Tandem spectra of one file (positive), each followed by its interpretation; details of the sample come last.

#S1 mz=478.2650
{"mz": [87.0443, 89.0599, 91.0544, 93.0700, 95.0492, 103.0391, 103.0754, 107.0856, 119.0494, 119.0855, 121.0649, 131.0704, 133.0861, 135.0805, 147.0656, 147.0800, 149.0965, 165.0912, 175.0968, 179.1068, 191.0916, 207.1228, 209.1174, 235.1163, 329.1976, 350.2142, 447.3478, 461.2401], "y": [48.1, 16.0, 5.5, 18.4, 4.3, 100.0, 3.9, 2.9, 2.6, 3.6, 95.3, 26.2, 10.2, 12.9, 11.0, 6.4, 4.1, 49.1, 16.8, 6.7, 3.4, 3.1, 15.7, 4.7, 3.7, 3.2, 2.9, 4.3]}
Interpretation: [M+NH4]+ of C22H36O10; best candidate, uncertain: O=C(O)COCCOCCOCCOCCOCCOCCOCCOc1ccccc1. Retention 7.0 min.
Candidates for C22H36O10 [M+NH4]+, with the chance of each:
- O=C(O)COCCOCCOCCOCCOCCOCCOCCOc1ccccc1 (53%)
- not listed (47%)

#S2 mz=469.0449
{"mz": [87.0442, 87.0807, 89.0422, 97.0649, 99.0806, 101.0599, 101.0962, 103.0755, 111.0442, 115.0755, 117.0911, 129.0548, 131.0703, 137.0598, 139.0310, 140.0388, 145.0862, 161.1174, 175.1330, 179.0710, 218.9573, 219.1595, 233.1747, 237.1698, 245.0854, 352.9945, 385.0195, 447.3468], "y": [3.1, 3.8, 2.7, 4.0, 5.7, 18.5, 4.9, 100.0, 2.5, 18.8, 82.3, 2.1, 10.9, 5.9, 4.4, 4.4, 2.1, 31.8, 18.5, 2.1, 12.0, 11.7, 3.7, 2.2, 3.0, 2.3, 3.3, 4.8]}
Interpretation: Low-mass fragments fit 161.1174 C8H17O3+, 117.0911 C6H13O2+, 115.0755 C6H11O2+, 103.0755 C5H11O2+, 101.0599 C5H9O2+. Formula candidates: C21H19Cl2O8+ (score 0.10, explains 82%). Retention 7.1 min.

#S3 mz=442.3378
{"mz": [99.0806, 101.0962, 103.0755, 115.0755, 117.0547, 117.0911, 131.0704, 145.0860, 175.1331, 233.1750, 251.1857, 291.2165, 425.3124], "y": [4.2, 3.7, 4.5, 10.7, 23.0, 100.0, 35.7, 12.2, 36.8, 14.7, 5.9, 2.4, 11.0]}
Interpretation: Losses from the precursor: NH3 to 425.3124. [M+NH4]+ of C21H44O8; a weak lead is PPG (7), CC(O)COC(C)COC(C)COC(C)COC(C)COC(C)COC(C)CO or something close to it. Likely class: Organooxygen compounds. Retention 7.1 min.
Candidates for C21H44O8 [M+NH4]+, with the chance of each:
- PPG (7), CC(O)COC(C)COC(C)COC(C)COC(C)COC(C)COC(C)CO (41%)
- OCCCOCCCOCCCOCCCOCCCOCCCOCCCO (16%)
- not listed (43%)

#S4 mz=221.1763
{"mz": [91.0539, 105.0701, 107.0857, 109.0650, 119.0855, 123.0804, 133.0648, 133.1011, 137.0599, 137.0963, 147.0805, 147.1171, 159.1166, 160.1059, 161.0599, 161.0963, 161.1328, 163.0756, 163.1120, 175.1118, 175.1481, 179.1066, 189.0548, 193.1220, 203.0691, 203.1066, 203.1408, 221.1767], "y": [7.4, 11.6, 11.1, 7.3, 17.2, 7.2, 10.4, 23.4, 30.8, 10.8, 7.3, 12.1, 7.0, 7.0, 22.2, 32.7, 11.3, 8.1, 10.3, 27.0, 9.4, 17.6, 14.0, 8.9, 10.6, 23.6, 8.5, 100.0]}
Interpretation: Low-mass fragments fit 163.1120 C11H15O+, 161.1328 C12H17+, 147.1171 C11H15+. Retention 7.1 min.

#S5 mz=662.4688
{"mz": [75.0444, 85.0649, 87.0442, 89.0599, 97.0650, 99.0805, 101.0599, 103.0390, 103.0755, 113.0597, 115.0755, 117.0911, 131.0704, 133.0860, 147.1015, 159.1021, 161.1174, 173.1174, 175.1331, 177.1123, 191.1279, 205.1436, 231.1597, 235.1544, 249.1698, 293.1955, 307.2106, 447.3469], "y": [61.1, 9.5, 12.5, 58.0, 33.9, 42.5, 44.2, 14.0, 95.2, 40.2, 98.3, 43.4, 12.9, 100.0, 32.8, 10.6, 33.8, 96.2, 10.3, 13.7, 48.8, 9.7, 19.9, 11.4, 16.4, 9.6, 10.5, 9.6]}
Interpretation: C31H68NO13+; most likely C31H64O13 as [M+NH4]+. No structure assigned. Likely class: Organooxygen compounds. Retention 7.2 min.

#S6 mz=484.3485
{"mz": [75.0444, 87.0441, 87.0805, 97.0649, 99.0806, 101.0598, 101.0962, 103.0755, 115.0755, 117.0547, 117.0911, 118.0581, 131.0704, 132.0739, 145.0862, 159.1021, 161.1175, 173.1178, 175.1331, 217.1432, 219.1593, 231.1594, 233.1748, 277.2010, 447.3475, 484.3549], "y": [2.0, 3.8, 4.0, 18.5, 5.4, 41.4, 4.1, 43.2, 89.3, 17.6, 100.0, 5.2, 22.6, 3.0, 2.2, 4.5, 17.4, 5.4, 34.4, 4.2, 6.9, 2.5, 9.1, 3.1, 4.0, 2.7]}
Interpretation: Fragments: 117.0911 C6H13O2+, 115.0755 C6H11O2+, 103.0755 C5H11O2+, 101.0598 C5H9O2+. C23H50NO9+; most likely C23H46O9 as [M+NH4]+. No structure assigned. Retention 7.3 min.

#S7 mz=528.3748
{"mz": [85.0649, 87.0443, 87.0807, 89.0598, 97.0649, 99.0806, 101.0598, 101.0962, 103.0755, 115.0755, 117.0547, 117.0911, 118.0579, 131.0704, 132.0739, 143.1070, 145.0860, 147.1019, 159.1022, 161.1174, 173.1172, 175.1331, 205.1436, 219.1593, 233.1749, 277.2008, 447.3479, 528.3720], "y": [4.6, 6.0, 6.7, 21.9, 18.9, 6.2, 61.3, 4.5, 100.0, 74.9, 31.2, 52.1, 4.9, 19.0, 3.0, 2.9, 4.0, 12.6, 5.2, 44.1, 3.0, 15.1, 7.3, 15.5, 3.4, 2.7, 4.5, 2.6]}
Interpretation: Ion formula probably C25H54NO10+. This spectrum alone may not be enough to confirm it. Retention 7.3 min.

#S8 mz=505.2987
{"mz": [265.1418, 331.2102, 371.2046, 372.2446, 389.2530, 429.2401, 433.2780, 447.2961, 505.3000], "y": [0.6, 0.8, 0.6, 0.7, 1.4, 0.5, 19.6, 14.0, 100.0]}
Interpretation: C23H46NaO10+; most likely C23H46O10 as [M+Na]+. No structure assigned. Another ion of the same compound would help confirm this. Retention 7.3 min.

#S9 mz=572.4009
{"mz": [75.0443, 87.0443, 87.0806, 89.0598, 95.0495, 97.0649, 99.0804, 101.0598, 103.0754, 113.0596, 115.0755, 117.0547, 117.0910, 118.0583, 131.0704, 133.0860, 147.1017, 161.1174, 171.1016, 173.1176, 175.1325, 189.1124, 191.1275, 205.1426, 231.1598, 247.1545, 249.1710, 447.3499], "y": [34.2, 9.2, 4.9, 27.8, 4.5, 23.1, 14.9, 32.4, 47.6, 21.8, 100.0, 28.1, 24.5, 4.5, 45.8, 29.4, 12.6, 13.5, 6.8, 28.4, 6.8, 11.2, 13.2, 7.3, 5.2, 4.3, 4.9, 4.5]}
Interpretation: Ion formula probably C27H58NO11+. Retention 7.4 min.

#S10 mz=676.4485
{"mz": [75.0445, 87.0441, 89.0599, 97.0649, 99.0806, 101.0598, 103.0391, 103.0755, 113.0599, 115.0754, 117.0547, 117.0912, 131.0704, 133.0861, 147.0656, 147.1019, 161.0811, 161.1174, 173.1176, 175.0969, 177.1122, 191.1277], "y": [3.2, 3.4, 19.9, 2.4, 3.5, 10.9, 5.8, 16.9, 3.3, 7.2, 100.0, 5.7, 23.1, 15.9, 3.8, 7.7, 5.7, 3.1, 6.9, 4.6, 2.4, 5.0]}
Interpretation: Ion formula probably C31H66NO14+. This spectrum alone may not be enough to confirm it. Retention 7.4 min.

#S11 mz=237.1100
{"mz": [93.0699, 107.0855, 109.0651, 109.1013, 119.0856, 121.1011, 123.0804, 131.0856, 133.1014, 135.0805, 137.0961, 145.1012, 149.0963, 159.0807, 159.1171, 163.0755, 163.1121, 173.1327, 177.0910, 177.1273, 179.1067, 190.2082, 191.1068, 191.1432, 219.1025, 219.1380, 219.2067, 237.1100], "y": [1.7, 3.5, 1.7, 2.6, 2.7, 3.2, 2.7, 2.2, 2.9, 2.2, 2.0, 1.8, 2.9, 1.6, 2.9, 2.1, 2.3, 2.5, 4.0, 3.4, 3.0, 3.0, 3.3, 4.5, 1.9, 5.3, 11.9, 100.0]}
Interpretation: C11H18NaO4+; most likely C11H18O4 as [M+Na]+. No structure assigned. Another ion of the same compound would help confirm this. Retention 7.5 min.

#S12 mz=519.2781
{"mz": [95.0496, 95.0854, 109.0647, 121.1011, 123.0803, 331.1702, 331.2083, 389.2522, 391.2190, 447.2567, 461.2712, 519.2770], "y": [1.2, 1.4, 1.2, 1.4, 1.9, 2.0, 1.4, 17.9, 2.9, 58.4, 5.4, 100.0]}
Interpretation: Ion formula probably C23H44NaO11+. Retention 7.5 min.

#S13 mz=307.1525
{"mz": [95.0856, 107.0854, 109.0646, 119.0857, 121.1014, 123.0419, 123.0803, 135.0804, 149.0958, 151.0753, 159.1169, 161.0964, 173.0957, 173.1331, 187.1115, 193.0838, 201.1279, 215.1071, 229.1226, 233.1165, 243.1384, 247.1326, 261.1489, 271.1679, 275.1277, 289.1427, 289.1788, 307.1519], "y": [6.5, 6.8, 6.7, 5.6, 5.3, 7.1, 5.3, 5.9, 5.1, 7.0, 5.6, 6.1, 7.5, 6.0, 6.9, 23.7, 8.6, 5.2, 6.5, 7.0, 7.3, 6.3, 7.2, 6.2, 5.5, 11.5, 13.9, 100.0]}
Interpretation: Losses from the precursor: H2O to 289.1427, C2H4O2 to 247.1326. C15H24NaO5+; most likely C15H24O5 as [M+Na]+. No structure assigned. Another ion of the same compound would help confirm this. Retention 7.6 min.

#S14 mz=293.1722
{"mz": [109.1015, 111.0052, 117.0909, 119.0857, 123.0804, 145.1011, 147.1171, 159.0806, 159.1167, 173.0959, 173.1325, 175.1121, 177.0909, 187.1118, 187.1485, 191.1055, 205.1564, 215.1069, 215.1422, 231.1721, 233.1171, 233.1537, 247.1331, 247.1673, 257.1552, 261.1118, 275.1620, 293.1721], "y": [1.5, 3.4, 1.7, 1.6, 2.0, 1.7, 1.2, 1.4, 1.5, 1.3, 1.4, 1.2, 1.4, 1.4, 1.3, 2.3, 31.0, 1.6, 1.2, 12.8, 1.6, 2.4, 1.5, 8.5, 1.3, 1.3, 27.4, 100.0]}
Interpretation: Losses from the precursor: H2O to 275.1620, CH2O2 to 247.1673. Peaks explained: 275.1620 C15H24NaO3+, 247.1673 C14H24NaO2+, 233.1537 C15H21O2+, 231.1721 C14H24NaO+, 205.1564 C12H22NaO+, 111.0052 C3H4NaO3+. C15H26NaO4+; most likely C15H26O4 as [M+Na]+. No structure assigned. Retention 7.7 min.

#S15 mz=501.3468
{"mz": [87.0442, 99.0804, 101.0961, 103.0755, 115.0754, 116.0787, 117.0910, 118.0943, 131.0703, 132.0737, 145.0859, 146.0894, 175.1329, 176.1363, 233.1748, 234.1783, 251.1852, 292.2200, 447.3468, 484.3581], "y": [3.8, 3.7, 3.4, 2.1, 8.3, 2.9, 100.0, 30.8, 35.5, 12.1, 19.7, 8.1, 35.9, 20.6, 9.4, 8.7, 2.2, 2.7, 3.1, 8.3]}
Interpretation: Ion formula probably C23H50NO10+. The selected precursor is its M+1 isotope peak. Retention 7.7 min.

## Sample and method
Source given for the study: environmental samples
Acquired on: Q Exactive
Preparation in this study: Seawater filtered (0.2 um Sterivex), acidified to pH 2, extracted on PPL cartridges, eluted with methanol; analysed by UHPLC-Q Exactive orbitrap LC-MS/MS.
This injection: setting: dark incubation experiment; material: seawater dissolved organic matter extract; extract: PPL solid-phase extraction, methanol eluate
Title: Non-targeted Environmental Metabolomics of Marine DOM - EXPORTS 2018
